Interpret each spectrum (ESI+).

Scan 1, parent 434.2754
+++ [> 30 %]: 434.275 [precursor] / 104.107 [C5H14NO+]
++ [10–30 %]: 132.102 [C6H14NO2+]
+ [≤ 10 %]: 86.097 [C5H12N+]
What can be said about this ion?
Ion formula probably C21H40NO8+. This ion alone may not settle the call. (p = 0.68). Elutes at 2.6 min.

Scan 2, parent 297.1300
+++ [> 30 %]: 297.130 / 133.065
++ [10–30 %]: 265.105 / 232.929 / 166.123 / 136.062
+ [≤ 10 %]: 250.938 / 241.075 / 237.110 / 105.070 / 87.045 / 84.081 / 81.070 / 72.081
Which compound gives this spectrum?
Losses from the precursor: CH4O to 265.105. Fragments with one fitting formula: 105.070 C8H9+, 87.045 C4H7O2+, 84.081 C5H10N+, 81.070 C6H9+, 72.081 C4H10N+. No formula scored well. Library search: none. Elutes at 2.6 min.

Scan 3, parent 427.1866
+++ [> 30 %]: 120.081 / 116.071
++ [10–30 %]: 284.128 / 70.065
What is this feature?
Tentative formulas, best first: C23H27N2O6+, score 0.81. If right, neutral C23H26N2O6, [M+H]+. Assuming C23H27N2O6+: assigned ions: 284.128 C17H18NO3+, 120.081 C8H10N+, 116.071 C5H10NO2+, 70.065 C4H8N+. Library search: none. Elutes at 2.6 min.

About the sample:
Source given for the study: environmental samples
Mass spectrometer: Q Exactive
Preparation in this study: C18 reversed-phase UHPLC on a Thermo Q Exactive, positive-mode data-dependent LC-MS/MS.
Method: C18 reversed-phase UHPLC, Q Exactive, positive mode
Data set: EMP 500 Metabolomics
Keywords: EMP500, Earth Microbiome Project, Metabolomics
